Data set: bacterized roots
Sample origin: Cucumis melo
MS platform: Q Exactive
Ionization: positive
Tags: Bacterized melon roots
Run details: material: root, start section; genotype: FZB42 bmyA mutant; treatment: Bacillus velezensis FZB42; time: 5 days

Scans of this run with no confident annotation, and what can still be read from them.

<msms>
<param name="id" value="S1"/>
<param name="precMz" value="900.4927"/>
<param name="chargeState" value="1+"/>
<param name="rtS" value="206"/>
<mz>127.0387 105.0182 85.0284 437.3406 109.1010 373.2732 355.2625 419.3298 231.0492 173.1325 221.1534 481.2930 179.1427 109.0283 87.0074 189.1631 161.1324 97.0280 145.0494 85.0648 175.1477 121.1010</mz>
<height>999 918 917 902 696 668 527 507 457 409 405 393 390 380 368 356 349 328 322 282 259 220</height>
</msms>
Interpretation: Likely formula C45H70O17 ([M+NH4]+, ion C45H74NO17+). Confidence 0.77.
Peak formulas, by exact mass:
  85.0284 C4H5O2+
  85.0648 C5H9O+
  87.0074 C3H3O3+
  97.0280 C5H5O2+
  105.0182 C3H5O4+
  109.0283 C6H5O2+
  109.1010 C8H13+
  121.1010 C9H13+
  127.0387 C6H7O3+
  145.0494 C6H9O4+
  161.1324 C12H17+
  173.1325 C13H17+
  175.1477 C13H19+
  179.1427 C12H19O+
  189.1631 C14H21+
  221.1534 C14H21O2+
  231.0492 C9H11O7+
  355.2625 C24H35O2+
  373.2732 C24H37O3+
  419.3298 C30H43O+
  437.3406 C30H45O2+
  481.2930 C30H41O5+

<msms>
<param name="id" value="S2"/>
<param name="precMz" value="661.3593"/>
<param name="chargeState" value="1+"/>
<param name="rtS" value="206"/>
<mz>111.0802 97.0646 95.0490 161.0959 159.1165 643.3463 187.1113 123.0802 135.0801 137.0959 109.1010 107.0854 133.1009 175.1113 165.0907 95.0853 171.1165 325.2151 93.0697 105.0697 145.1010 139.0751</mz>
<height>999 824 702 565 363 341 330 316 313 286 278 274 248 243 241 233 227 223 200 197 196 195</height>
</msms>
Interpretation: Likely formula C36H52O11 ([M+H]+, ion C36H53O11+). Confidence 0.73.
Peak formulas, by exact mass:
  93.0697 C7H9+
  95.0490 C6H7O+
  95.0853 C7H11+
  97.0646 C6H9O+
  105.0697 C8H9+
  107.0854 C8H11+
  109.1010 C8H13+
  111.0802 C7H11O+
  123.0802 C8H11O+
  133.1009 C10H13+
  135.0801 C9H11O+
  137.0959 C9H13O+
  139.0751 C8H11O2+
  145.1010 C11H13+
  159.1165 C12H15+
  161.0959 C11H13O+
  165.0907 C10H13O2+
  171.1165 C13H15+
  175.1113 C12H15O+
  187.1113 C13H15O+
  325.2151 C22H29O2+
  643.3463 C36H51O10+

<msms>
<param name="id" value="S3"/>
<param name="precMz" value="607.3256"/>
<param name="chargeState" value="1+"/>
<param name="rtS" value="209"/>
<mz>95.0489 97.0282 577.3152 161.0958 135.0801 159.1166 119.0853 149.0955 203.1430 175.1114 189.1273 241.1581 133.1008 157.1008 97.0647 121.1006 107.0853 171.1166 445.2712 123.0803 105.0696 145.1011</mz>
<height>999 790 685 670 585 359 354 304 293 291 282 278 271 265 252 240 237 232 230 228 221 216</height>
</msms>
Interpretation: Tentative composition C36H47O8+. This ion alone may not settle the call. Confidence 0.89.
Peak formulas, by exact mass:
  95.0489 C6H7O+
  97.0282 C5H5O2+
  97.0647 C6H9O+
  105.0696 C8H9+
  107.0853 C8H11+
  119.0853 C9H11+
  121.1006 C9H13+
  123.0803 C8H11O+
  133.1008 C10H13+
  135.0801 C9H11O+
  145.1011 C11H13+
  149.0955 C10H13O+
  157.1008 C12H13+
  159.1166 C12H15+
  161.0958 C11H13O+
  171.1166 C13H15+
  175.1114 C12H15O+
  189.1273 C13H17O+
  203.1430 C14H19O+
  241.1581 C17H21O+
  445.2712 C30H37O3+
  577.3152 C35H45O7+

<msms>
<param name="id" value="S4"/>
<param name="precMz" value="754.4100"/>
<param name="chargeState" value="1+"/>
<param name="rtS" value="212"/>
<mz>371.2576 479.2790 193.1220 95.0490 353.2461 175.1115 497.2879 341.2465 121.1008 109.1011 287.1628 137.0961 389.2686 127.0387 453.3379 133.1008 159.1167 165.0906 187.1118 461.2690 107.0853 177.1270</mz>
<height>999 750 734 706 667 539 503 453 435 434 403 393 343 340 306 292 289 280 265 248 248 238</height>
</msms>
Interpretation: By mass alone: 159.1167 C12H15+, 137.0961 C9H13O+, 133.1008 C10H13+, 127.0387 C6H7O3+, 121.1008 C9H13+, 109.1011 C8H13+, 107.0853 C8H11+, 95.0490 C6H7O+. Formula candidates: C49H56NO6+ (score 0.30, explains 100%).

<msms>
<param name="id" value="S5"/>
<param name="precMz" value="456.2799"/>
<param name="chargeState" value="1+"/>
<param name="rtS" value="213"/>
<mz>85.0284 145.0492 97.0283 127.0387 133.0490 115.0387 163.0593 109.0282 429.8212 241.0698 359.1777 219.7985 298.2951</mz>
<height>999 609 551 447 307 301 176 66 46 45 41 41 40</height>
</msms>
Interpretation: Tentatively CCCCCCCCOC1OC(COC2OC(C)C(O)C(O)C2O)C(O)C(O)C1O or a related isomer (C20H38O10, [M+NH4]+). Confidence 0.52.
Peak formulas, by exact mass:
  85.0284 C4H5O2+
  97.0283 C5H5O2+
  109.0282 C6H5O2+
  115.0387 C5H7O3+
  127.0387 C6H7O3+
  133.0490 C5H9O4+
  145.0492 C6H9O4+
  163.0593 C6H11O5+
  241.0698 C11H13O6+

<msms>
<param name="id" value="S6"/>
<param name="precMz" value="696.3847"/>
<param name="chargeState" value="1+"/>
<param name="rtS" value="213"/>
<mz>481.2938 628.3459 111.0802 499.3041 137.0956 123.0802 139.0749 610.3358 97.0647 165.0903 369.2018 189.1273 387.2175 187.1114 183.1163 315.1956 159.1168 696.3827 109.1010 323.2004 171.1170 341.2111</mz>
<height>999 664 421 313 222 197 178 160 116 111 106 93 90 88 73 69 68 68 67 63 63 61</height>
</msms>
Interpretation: By mass alone: 171.1170 C13H15+, 159.1168 C12H15+, 123.0802 C8H11O+, 111.0802 C7H11O+, 109.1010 C8H13+, 97.0647 C6H9O+. Formula candidates: C36H59NO10P+ (score 0.14, explains 100%).

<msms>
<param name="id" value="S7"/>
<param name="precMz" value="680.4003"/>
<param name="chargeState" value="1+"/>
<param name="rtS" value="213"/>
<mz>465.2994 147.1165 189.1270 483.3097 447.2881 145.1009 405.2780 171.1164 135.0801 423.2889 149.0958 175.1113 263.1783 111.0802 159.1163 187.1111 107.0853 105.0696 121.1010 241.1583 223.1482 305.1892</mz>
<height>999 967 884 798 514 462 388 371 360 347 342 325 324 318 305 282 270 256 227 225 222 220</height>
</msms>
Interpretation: Likely formula C36H54O11 ([M+NH4]+, ion C36H58NO11+). Confidence 0.92.
Peak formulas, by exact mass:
  105.0696 C8H9+
  107.0853 C8H11+
  111.0802 C7H11O+
  121.1010 C9H13+
  135.0801 C9H11O+
  145.1009 C11H13+
  147.1165 C11H15+
  149.0958 C10H13O+
  159.1163 C12H15+
  171.1164 C13H15+
  175.1113 C12H15O+
  187.1111 C13H15O+
  189.1270 C13H17O+
  223.1482 C17H19+
  241.1583 C17H21O+
  263.1783 C20H23+
  305.1892 C22H25O+
  423.2889 C28H39O3+
  483.3097 C30H43O5+

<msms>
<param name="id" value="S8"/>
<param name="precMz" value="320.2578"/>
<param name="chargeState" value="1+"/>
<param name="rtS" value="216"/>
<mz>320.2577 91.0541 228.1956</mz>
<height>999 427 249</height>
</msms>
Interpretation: Likely formula C20H34NO2 ([M]+, ion C20H34NO2+). Likely class: Benzene and substituted derivatives. Confidence 0.94.
Ranked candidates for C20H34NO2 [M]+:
  C[N+](C)(CCCCCCCCCCC(=O)O)Cc1ccccc1 (in silico) (0.17)
  not listed (0.83)
Peak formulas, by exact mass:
  91.0541 C7H7+
  228.1956 C13H26NO2+
  320.2577 C20H34NO2+ (precursor)

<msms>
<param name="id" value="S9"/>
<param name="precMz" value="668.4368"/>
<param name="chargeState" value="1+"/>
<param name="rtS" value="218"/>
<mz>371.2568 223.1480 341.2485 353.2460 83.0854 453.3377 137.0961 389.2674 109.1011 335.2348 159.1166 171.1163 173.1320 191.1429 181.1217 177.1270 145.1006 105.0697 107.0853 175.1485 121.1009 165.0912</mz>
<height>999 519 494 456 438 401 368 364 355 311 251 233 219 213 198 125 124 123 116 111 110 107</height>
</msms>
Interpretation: Likely formula C36H58O10 ([M+NH4]+, ion C36H62NO10+). Confidence 0.88.
Peak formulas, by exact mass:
  83.0854 C6H11+
  105.0697 C8H9+
  107.0853 C8H11+
  109.1011 C8H13+
  121.1009 C9H13+
  137.0961 C9H13O+
  145.1006 C11H13+
  159.1166 C12H15+
  165.0912 C10H13O2+
  171.1163 C13H15+
  173.1320 C13H17+
  175.1485 C13H19+
  177.1270 C12H17O+
  181.1217 C11H17O2+
  191.1429 C13H19O+
  223.1480 C17H19+
  335.2348 C24H31O+
  341.2485 C23H33O2+
  353.2460 C24H33O2+
  371.2568 C24H35O3+
  389.2674 C24H37O4+

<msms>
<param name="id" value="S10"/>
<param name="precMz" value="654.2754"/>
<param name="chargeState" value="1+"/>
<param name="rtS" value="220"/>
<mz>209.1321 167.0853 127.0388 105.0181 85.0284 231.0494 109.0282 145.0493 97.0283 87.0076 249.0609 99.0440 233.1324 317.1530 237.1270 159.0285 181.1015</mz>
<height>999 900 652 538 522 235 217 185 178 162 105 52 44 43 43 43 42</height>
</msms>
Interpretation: Formula candidates: C31H44NO14+ (score 0.72, explains 100%). Top candidate: [M+NH4]+ of C31H40O14. If C31H44NO14+: fragment formulas: 317.1530 C22H21O2+, 249.0609 C9H13O8+, 237.1270 C17H17O+, 233.1324 C18H17+, 231.0494 C9H11O7+, 209.1321 C16H17+, 181.1015 C14H13+, 167.0853 C13H11+, 159.0285 C6H7O5+, 145.0493 C6H9O4+, 127.0388 C6H7O3+, 109.0282 C6H5O2+, 105.0181 C3H5O4+, 99.0440 C5H7O2+, 97.0283 C5H5O2+, 87.0076 C3H3O3+, 85.0284 C4H5O2+.

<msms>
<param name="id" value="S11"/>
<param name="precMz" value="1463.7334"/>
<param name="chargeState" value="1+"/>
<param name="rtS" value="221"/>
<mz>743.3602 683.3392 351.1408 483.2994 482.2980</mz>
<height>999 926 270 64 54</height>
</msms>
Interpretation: Tentative composition C76H112NaO26+. Much of the strong signal is not assigned to this ion.

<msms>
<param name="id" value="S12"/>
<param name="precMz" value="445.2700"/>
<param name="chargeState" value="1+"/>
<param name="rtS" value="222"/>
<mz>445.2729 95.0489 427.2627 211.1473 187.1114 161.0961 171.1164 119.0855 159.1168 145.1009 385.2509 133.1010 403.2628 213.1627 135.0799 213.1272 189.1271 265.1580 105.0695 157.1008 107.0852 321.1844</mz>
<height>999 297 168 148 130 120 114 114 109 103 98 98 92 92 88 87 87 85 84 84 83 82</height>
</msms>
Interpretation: By mass alone: 171.1164 C13H15+, 159.1168 C12H15+, 157.1008 C12H13+, 145.1009 C11H13+, 133.1010 C10H13+, 119.0855 C9H11+, 107.0852 C8H11+, 105.0695 C8H9+, 95.0489 C6H7O+.

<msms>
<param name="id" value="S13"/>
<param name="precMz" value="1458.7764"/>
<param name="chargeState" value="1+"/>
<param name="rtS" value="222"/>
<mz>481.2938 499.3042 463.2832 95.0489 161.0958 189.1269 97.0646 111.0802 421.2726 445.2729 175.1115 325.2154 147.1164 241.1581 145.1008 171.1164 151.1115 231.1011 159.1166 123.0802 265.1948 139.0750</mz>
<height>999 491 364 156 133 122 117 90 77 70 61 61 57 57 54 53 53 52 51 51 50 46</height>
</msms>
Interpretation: Tentatively Cucurbitacin B 2-O-beta-D-glucoside, CC(=O)OC(C)(C)C=CC(=O)C(C)(O)C1C(O)CC2(C)C3CC=C4C(CC(OC5OC(CO)C(O)C(O)C5O)C(=O)C4(C)C)C3(C)C(=O)CC12C or a related isomer (C38H56O13, [2M+NH4]+). Likely class: Steroids and steroid derivatives. This ion alone may not settle the call. Confidence 0.69.
Peak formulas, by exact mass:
  95.0489 C6H7O+
  97.0646 C6H9O+
  111.0802 C7H11O+
  123.0802 C8H11O+
  139.0750 C8H11O2+
  145.1008 C11H13+
  147.1164 C11H15+
  151.1115 C10H15O+
  159.1166 C12H15+
  161.0958 C11H13O+
  171.1164 C13H15+
  175.1115 C12H15O+
  189.1269 C13H17O+
  231.1011 C14H15O3+
  241.1581 C17H21O+
  265.1948 C20H25+
  325.2154 C22H29O2+
  421.2726 C28H37O3+
  445.2729 C30H37O3+
  463.2832 C30H39O4+
  481.2938 C30H41O5+
  499.3042 C30H43O6+

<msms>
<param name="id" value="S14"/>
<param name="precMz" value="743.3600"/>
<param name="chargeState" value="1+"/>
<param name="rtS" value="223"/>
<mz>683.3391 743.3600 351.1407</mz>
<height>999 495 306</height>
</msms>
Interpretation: [M+Na]+ of C38H56O13; probably Cucurbitacin B 2-O-beta-D-glucoside, CC(=O)OC(C)(C)C=CC(=O)C(C)(O)C1C(O)CC2(C)C3CC=C4C(CC(OC5OC(CO)C(O)C(O)C5O)C(=O)C4(C)C)C3(C)C(=O)CC12C or a near isomer. Confidence 0.87.
Ranked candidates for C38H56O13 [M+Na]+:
  Cucurbitacin B 2-O-beta-D-glucoside, CC(=O)OC(C)(C)C=CC(=O)C(C)(O)C1C(O)CC2(C)C3CC=C4C(CC(OC5OC(CO)C(O)C(O)C5O)C(=O)C4(C)C)C3(C)C(=O)CC12C (0.49)
  CC(=O)OC(C)(C)C=CC(=O)C(C)(O)C1C(OC2OC(CO)C(O)C(O)C2O)CC2(C)C3CC=C4C(CC(O)C(=O)C4(C)C)C3(C)C(=O)CC12C (0.05)
  CC(=O)OC(C)(C)C=CC(=O)C(C)(O)C1C(O)CC2(C)C3CC=C4C(CC5OC6OC(CO)C(O)C(O)C6OC5(O)C4(C)C)C3(C)C(=O)CC12C (0.05)
  not listed (0.41)
Peak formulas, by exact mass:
  351.1407 C16H24NaO7+
  683.3391 C36H52NaO11+
  743.3600 C38H56NaO13+ (precursor)

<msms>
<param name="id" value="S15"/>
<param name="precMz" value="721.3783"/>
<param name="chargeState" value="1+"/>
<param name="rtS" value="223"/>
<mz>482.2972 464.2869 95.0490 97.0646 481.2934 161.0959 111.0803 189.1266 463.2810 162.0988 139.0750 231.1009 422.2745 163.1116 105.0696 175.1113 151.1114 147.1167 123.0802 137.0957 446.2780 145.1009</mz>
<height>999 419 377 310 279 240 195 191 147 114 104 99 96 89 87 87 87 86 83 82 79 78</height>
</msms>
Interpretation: Composition C38H57O13+; not identified further. Confidence 1.00.
Peak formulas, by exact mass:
  95.0490 C6H7O+
  97.0646 C6H9O+
  105.0696 C8H9+
  111.0803 C7H11O+
  123.0802 C8H11O+
  137.0957 C9H13O+
  139.0750 C8H11O2+
  145.1009 C11H13+
  147.1167 C11H15+
  151.1114 C10H15O+
  161.0959 C11H13O+
  163.1116 C11H15O+
  175.1113 C12H15O+
  189.1266 C13H17O+
  231.1009 C14H15O3+
  481.2934 C30H41O5+
